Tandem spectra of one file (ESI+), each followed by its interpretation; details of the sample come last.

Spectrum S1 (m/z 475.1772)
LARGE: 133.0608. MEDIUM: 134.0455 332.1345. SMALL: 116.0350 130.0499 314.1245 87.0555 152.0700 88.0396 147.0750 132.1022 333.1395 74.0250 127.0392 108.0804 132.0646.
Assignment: Ranked ion formulas (unconfirmed): C16H31N2O14+ (88% of fragment height). Fragments with one fitting formula: 130.0499 C5H8NO3+, 116.0350 C4H6NO3+, 87.0555 C3H7N2O+. tR 19 s.

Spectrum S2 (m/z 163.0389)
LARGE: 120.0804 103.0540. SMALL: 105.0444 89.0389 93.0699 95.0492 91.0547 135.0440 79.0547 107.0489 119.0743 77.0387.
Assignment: Fragments with one fitting formula: 105.0444 C6H5N2+, 103.0540 C8H7+, 89.0389 C7H5+. tR 33 s.

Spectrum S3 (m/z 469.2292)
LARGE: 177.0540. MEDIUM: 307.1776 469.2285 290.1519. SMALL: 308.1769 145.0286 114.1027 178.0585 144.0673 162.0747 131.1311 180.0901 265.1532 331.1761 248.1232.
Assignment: Ion C21H33N4O8+, likely [M+H]+ of C21H32N4O8; structure open. tR 84 s.

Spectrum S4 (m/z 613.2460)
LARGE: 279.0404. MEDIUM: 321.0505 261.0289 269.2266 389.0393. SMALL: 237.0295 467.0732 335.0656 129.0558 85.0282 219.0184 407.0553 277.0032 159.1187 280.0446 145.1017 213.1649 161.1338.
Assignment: Fragments with one fitting formula: 145.1017 C11H13+, 85.0282 C4H5O2+. tR 272 s.

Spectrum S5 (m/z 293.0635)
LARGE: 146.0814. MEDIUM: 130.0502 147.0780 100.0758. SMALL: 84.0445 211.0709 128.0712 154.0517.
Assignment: Fragments with one fitting formula: 146.0814 C6H12NO3+, 130.0502 C5H8NO3+. tR 18 s.

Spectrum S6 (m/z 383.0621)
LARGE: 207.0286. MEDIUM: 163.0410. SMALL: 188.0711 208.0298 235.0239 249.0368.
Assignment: Ion C16H15O11+, likely [M+H]+ of C16H14O11; structure open. tR 57 s.

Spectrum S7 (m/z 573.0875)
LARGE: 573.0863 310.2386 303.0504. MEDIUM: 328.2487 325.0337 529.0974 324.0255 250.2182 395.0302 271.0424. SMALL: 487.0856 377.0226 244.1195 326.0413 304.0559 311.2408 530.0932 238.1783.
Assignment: Best ion formula, uncertain: C24H22NaO15+. tR 237 s.

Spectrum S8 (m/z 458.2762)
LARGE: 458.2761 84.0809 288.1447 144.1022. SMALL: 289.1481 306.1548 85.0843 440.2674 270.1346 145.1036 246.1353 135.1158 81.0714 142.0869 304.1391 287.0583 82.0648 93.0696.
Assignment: Fragments with one fitting formula: 144.1022 C7H14NO2+, 84.0809 C5H10N+. tR 241 s.

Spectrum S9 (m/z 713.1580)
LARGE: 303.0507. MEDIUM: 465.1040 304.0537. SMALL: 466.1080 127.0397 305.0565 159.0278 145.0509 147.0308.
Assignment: [M+H]+ of C30H32O20; a weak lead is O=C(O)CC(=O)OCC1OC(Oc2c(-c3ccc(OC4OC(CO)C(O)C(O)C4O)c(O)c3)oc3cc(O)cc(O)c3c2=O)C(O)C(O)C1O or something close to it. tR 219 s.
Structure candidates for C30H32O20 [M+H]+, most likely first: O=C(O)CC(=O)OCC1OC(Oc2c(-c3ccc(OC4OC(CO)C(O)C(O)C4O)c(O)c3)oc3cc(O)cc(O)c3c2=O)C(O)C(O)C1O, p=0.13; not listed, p=0.87

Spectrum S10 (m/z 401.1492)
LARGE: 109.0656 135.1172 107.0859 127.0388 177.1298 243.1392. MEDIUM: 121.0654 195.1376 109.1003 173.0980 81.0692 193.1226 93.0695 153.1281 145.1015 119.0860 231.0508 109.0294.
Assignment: Fragments with one fitting formula: 135.1172 C10H15+, 109.0656 C7H9O+, 107.0859 C8H11+. tR 258 s.

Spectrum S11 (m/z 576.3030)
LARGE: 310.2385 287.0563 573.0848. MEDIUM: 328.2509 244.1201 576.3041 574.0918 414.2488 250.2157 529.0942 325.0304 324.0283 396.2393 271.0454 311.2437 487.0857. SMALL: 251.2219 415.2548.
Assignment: Mass differences fit C6H10O5 to 414.2488, C6H12O6 to 396.2393. tR 235 s.

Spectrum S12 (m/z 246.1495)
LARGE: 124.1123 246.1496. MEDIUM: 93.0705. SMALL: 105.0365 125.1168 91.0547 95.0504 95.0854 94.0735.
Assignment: Tentatively 3beta-Benzoyloxytropane, CN1C2CCC1CC(OC(=O)c1ccccc1)C2 (C15H19NO2, [M+H]+). tR 225 s.
Structure candidates for C15H19NO2 [M+H]+, most likely first: 3beta-Benzoyloxytropane, CN1C2CCC1CC(OC(=O)c1ccccc1)C2, p=0.65; not listed, p=0.35

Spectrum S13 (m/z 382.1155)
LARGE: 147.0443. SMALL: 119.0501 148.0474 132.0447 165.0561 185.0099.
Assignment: Best ion formula, uncertain: C17H20NO9+. tR 221 s.

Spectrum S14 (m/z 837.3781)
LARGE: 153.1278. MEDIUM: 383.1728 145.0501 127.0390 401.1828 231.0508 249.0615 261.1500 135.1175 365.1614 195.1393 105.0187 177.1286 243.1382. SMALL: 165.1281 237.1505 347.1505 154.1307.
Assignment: Best ion formula, uncertain: C38H61O20+. tR 266 s.

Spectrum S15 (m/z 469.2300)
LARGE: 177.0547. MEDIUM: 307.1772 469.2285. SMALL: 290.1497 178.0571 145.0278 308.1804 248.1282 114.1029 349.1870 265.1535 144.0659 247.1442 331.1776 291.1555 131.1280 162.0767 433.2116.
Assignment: Ion C21H33N4O8+, likely [M+H]+ of C21H32N4O8; structure open. tR 171 s.

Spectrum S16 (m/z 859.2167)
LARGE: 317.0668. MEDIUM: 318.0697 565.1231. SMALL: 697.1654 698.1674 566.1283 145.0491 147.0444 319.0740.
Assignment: Ion C36H43O24+, likely [M+H]+ of C36H42O24; structure open. tR 220 s.

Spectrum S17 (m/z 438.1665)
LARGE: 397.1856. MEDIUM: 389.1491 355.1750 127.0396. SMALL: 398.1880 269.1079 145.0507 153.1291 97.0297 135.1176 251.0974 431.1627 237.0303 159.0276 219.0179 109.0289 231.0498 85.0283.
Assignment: Fragments with one fitting formula: 135.1176 C10H15+, 127.0396 C6H7O3+, 109.0289 C6H5O2+. tR 266 s.

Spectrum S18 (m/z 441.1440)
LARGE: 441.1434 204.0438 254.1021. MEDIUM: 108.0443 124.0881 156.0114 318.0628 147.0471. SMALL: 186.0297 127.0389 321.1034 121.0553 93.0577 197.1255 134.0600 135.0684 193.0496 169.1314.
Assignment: Likely Cc1cc(C)nc(NS(=O)(=O)c2ccc(NC3OC(CO)C(O)C(O)C3O)cc2)n1 (C18H24N4O7S, [M+H]+). Class: Benzene and substituted derivatives. tR 71 s.
Structure candidates for C18H24N4O7S [M+H]+, most likely first: Cc1cc(C)nc(NS(=O)(=O)c2ccc(NC3OC(CO)C(O)C(O)C3O)cc2)n1, p=0.71; not listed, p=0.29

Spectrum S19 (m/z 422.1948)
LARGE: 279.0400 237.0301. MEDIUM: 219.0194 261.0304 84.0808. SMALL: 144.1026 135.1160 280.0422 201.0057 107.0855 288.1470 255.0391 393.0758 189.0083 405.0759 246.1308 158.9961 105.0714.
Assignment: Fragments with one fitting formula: 144.1026 C7H14NO2+, 135.1160 C10H15+, 84.0808 C5H10N+. tR 278 s.

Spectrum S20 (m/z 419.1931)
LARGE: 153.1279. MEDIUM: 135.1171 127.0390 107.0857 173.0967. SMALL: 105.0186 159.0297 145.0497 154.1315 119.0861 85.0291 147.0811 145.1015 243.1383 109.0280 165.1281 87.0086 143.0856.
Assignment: Ion C19H31O10+, likely [M+H]+ of C19H30O10; structure open. tR 265 s.
Structure candidates for C19H30O10 [M+H]+, most likely first: CC(C)C1=CC(OC2OC(COC(=O)CC(=O)O)C(O)C(O)C2O)C(C)(O)CC1, p=0.10; CC(C)C1=C(OC2OC(COC(=O)CC(=O)O)C(O)C(O)C2O)CC(C)(O)CC1, p=0.05; not listed, p=0.85

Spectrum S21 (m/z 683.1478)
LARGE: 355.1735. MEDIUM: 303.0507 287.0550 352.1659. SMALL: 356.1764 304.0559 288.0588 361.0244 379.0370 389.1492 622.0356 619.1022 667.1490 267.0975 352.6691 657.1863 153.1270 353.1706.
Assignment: Best ion formula, uncertain: C29H31O19+. tR 243 s.

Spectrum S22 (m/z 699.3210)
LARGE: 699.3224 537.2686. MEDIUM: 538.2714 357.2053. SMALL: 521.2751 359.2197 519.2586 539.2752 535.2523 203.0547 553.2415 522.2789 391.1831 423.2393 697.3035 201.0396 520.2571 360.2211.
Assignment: Ion C32H52NaO15+, likely [M+Na]+ of C32H52O15; structure open. tR 252 s.
Structure candidates for C32H52O15 [M+Na]+, most likely first: CC1(C(=O)OC2OC(CO)C(O)C(O)C2O)CCC(OC2OC(CO)C(O)C(O)C2O)C2(C)C3CCC4CC3(CCC12)CC4(O)CO, p=0.11; not listed, p=0.89

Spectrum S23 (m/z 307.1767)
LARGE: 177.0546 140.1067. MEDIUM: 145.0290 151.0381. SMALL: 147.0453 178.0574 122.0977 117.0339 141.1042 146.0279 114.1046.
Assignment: [M+H]+ of C15H22N4O3; a weak lead is Feruloyl agmatine, COc1cc(C=CC(=O)NCCCCNC(=N)N)ccc1O or something close to it. Class: Cinnamic acids and derivatives. tR 130 s.
Structure candidates for C15H22N4O3 [M+H]+, most likely first: Feruloyl agmatine, COc1cc(C=CC(=O)NCCCCNC(=N)N)ccc1O, p=0.46; COc1cc(C=CC(=O)NC(N)=NCCCCN)ccc1O, p=0.03; not listed, p=0.51

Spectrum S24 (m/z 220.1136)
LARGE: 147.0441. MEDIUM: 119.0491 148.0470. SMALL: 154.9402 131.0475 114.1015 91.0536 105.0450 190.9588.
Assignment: Fragments with one fitting formula: 91.0536 C7H7+. tR 112 s.

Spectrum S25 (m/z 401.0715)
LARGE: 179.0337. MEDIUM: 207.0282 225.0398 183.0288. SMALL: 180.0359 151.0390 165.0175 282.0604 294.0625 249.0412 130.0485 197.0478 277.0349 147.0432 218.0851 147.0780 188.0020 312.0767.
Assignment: Best ion formula, uncertain: C16H17O12+. tR 29 s.

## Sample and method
Source given for the study: food metagenome
Mass spectrometer: maXis
This injection: material: pepperonchini; extract: ethanol; method: C18 RP-UHPLC, positive mode, Bruker maXis Impact; setting: food; food type: Pepper_hot_chili_raw
Project: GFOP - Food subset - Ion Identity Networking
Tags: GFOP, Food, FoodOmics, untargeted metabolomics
